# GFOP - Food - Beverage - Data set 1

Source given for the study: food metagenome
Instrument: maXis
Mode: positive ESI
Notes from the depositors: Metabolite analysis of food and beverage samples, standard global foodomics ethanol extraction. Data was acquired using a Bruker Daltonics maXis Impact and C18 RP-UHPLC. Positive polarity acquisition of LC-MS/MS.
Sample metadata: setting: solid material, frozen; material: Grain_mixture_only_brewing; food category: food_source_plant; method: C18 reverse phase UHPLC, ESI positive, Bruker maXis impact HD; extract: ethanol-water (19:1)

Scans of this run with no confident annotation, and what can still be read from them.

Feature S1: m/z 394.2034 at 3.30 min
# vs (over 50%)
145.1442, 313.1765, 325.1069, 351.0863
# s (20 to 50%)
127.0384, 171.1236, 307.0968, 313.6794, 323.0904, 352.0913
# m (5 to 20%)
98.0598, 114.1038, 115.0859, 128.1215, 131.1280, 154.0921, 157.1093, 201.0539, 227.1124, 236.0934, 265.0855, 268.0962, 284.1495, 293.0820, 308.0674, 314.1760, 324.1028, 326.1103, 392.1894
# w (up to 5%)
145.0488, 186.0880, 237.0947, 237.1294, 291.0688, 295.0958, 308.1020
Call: Fragments with one fitting formula: 145.1442 C6H17N4+, 131.1280 C5H15N4+, 115.0859 C5H11N2O+. No confident formula. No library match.

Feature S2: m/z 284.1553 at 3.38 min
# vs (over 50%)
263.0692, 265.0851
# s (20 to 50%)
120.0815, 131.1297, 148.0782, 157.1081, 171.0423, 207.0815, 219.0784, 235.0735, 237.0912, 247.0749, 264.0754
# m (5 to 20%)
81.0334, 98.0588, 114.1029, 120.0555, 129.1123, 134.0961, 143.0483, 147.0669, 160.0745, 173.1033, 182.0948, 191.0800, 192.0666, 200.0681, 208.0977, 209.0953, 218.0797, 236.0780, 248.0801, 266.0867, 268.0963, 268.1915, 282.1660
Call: Fragments with one fitting formula: 81.0334 C5H5O+. No confident formula. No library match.

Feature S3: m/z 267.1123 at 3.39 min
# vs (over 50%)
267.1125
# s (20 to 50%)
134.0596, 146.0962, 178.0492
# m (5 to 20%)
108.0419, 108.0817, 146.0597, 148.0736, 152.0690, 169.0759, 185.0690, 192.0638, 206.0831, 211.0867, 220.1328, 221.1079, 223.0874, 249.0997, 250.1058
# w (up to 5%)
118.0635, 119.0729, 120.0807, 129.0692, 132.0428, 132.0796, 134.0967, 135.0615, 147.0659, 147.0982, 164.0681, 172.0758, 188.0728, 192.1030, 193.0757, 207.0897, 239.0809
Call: Ion formula probably C16H15N2O2+. This spectrum alone may not be enough to confirm it.

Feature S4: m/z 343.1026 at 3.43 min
# vs (over 50%)
181.0493 [C9H9O4+ (C6H10O5 lost)]
# s (20 to 50%)
163.0379 [C9H7O3+ (C6H12O6 lost)]
# m (5 to 20%)
135.0415, 164.0419, 180.1027, 182.0543, 195.0904, 326.1019, 341.1523, 341.1840
# w (up to 5%)
107.0492, 110.0590, 111.0412, 121.0615, 126.0532, 126.0906, 134.0956, 137.0634, 139.1093, 140.0666, 147.0467, 153.0565, 162.0540, 172.0772, 182.1207, 193.1002, 198.1090, 200.0698, 215.1151, 216.0977, 229.1350, 231.0955, 237.1108, 291.0637, 298.1018, 324.1246
Call: C15H19O9+; most likely C15H18O9 as [M+H]+. No structure assigned. Confidence 0.81.

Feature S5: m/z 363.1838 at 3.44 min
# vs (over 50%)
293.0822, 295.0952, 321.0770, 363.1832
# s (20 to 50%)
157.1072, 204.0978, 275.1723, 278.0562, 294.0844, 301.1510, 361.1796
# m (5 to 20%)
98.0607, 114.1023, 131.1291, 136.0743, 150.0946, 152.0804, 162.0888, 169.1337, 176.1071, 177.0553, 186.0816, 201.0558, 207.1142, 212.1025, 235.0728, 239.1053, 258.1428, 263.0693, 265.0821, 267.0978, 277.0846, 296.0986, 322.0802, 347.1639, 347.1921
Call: Fragments with one fitting formula: 169.1337 C9H17N2O+, 157.1072 C6H13N4O+, 131.1291 C5H15N4+. No confident formula. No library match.

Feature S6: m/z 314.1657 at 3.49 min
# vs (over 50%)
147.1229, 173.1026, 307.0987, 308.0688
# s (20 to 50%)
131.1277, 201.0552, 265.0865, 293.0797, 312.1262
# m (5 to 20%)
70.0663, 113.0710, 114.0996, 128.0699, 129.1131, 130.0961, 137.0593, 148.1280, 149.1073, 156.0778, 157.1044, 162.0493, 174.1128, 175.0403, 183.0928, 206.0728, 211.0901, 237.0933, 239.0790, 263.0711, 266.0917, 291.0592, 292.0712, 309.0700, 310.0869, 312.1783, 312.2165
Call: Fragments with one fitting formula: 147.1229 C5H15N4O+, 113.0710 C5H9N2O+. No confident formula. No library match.

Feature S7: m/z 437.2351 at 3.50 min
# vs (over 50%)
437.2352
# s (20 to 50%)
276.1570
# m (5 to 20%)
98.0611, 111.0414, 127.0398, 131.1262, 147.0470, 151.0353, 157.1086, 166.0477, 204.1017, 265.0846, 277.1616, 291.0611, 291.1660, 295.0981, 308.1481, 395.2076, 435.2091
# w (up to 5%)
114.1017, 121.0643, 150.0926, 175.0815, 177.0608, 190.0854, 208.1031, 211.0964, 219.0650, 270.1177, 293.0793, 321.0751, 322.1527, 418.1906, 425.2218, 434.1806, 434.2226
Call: Ion formula probably C18H38NaO10+. Another ion of the same compound would help confirm this.

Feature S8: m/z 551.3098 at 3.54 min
# vs (over 50%)
551.3076 [precursor]
# s (20 to 50%)
265.0840, 276.1590 [C16H22NO3+], 291.0634, 509.2862 [C27H37N6O4+ (CH2N2 lost)], 534.2834 [C28H36N7O4+ (NH3 lost)]
# m (5 to 20%)
114.1024 [C5H12N3+], 157.1082 [C6H13N4O+], 266.0893, 291.1649, 292.0674, 321.0772, 392.1460 [C19H18N7O3+ (C9H21NO lost)], 404.1609 [C23H22N3O4+ (C5H17N5 lost)], 421.1855 [C23H25N4O4+ (C5H14N4 lost)], 422.1828 [C22H24N5O4+ (C6H15N3 lost)], 510.2905, 535.2828, 548.2599, 549.2141, 549.2552
# w (up to 5%)
111.0396, 127.0391 [C6H7O3+], 131.1262, 180.0994, 213.1182, 362.1397, 379.1656 [C22H23N2O4+ (C6H16N6 lost)], 387.1904 [C22H23N6O+ (C6H16N2O3 lost)], 389.1713, 395.2077 [C22H27N4O3+ (C6H12N4O lost)], 405.1706, 425.2217, 509.2311, 511.2912, 517.2520
Call: [M+H]+ of C28H38N8O4; best candidate, uncertain: Hordatine A, NC(N)=NCCCCNC(=O)C=Cc1ccc2c(c1)C(C(=O)NCCCCN=C(N)N)C(c1ccc(O)cc1)O2. Confidence 0.64.
Possible structures for C28H38N8O4 [M+H]+ (probability): Hordatine A, NC(N)=NCCCCNC(=O)C=Cc1ccc2c(c1)C(C(=O)NCCCCN=C(N)N)C(c1ccc(O)cc1)O2 (64%) | NNC=NCCCCNC(=O)C=Cc1ccc2c(c1)C(C(=O)NCCCCN=CNN)C(c1ccc(O)cc1)O2 (4%) | not listed (32%)

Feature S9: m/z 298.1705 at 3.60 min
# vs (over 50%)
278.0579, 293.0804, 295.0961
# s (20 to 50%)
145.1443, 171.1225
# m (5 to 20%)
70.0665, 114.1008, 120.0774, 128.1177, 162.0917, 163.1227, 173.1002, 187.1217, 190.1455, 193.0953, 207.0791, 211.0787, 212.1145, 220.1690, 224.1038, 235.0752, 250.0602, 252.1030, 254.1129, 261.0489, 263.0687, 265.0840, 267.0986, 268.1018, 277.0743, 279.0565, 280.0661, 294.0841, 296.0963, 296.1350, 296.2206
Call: Fragments with one fitting formula: 163.1227 C10H15N2+, 145.1443 C6H17N4+, 128.1177 C6H14N3+. No confident formula. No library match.

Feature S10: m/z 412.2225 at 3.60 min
# vs (over 50%)
177.0542 [C10H9O3+], 412.2219 [precursor]
# s (20 to 50%)
138.1270 [C9H16N+], 248.1279 [C14H18NO3+ (C9H12N2O lost)], 284.1857 [C15H26NO4+ (C8H4N2 lost)]
# m (5 to 20%)
121.0637 [C8H9O+], 127.0388 [C6H7O3+], 145.0275 [C9H5O2+], 160.0771, 163.0831, 165.1032, 175.1224 [C11H15N2+], 207.0658, 214.0837, 232.0937, 251.1076, 276.1589 [C16H22NO3+ (C7H8N2O lost)], 283.1061 [C16H15N2O3+ (C7H15NO lost)], 285.1911, 291.0680, 291.1627, 299.1459, 305.1521 [C21H21O2+ (C2H9N3O2 lost)], 309.1224 [C18H17N2O3+ (C5H13NO lost)], 321.0723, 328.1557 [C22H20N2O+•], 344.1832 [C20H26NO4+ (C3H4N2 lost)], 365.1691, 374.1949, 392.2080, 394.2026, 395.1537, 397.1826, 410.1526, 410.1862, 410.2321
Call: Ion formula probably C23H30N3O4+. A better scan would help confirm this. Confidence 0.88.

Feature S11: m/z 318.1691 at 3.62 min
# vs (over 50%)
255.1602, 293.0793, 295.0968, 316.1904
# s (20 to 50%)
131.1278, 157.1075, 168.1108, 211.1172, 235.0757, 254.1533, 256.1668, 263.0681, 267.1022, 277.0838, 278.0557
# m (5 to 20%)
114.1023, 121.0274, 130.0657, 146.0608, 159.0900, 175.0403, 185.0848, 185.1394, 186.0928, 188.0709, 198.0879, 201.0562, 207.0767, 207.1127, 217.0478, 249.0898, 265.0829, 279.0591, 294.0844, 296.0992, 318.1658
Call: Precursor loses CH2O2 + H2O to 254.1533. Fragments with one fitting formula: 157.1075 C6H13N4O+, 131.1278 C5H15N4+, 130.0657 C9H8N+. No confident formula. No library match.

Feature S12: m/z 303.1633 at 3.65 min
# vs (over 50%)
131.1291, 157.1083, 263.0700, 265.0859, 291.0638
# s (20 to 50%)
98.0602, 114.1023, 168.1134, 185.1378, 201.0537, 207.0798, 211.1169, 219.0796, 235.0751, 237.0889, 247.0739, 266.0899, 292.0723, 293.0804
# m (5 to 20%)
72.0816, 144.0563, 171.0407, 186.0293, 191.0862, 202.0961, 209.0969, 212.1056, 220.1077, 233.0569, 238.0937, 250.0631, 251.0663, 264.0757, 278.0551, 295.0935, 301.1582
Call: Fragments with one fitting formula: 131.1291 C5H15N4+, 98.0602 C5H8NO+. No confident formula. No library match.

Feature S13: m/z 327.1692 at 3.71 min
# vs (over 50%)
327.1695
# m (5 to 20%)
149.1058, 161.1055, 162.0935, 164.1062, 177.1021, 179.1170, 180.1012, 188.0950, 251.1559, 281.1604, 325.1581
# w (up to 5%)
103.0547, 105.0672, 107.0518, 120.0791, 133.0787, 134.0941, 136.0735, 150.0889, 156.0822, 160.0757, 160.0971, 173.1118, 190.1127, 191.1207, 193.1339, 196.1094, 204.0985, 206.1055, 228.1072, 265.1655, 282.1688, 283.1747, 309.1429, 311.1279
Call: Fragments with one fitting formula: 160.0971 C7H14NO3+, 103.0547 C8H7+. No confident formula. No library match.

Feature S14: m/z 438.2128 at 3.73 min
# vs (over 50%)
291.0648 [C18H11O4+ (C5H17N5 lost)]
# s (20 to 50%)
263.0692 [C17H11O3+ (C6H17N5O lost)], 292.0689, 438.2140 [precursor]
# m (5 to 20%)
131.1274, 235.0762, 239.0944 [C15H13NO2+•], 264.0745, 265.0861 [C17H13O3+ (C6H15N5O lost)], 308.0917 [C18H14NO4+ (C5H14N4 lost)], 313.1185 [C17H17N2O4+ (C6H11N3 lost)], 436.1898
# w (up to 5%)
111.0443, 116.0712, 122.0596, 146.0586, 157.1082 [C6H13N4O+], 181.0962, 188.0714, 204.1021 [C12H14NO2+], 216.0646, 219.0808, 222.0909, 237.0900, 240.1009, 247.0751, 261.1004, 266.0921, 276.1574, 288.1264, 304.1169, 314.1264, 378.1806, 382.1489, 435.2223, 436.2321
Call: Ion formula probably C23H28N5O4+. Confidence 0.79.

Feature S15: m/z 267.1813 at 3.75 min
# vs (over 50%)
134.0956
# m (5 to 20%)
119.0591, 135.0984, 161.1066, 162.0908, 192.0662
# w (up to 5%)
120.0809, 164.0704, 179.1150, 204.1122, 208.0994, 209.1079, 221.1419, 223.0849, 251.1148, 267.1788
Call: The ion at 134.0956 would be the monomer if this is a proton-bound dimer. Fragments with one fitting formula: 161.1066 C10H13N2+, 134.0956 C9H12N+. Tentative formulas, best first: C13H23N4O2+, score 0.34. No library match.

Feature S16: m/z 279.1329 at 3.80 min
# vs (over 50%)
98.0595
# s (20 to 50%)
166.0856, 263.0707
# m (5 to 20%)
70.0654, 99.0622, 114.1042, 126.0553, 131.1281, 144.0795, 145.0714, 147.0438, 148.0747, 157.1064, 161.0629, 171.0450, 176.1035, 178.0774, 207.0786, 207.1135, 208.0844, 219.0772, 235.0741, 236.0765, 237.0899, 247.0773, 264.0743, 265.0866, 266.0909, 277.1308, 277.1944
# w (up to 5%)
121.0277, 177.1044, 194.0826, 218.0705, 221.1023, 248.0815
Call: Fragments with one fitting formula: 144.0795 C10H10N+, 131.1281 C5H15N4+, 126.0553 C6H8NO2+, 70.0654 C4H8N+. No confident formula. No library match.
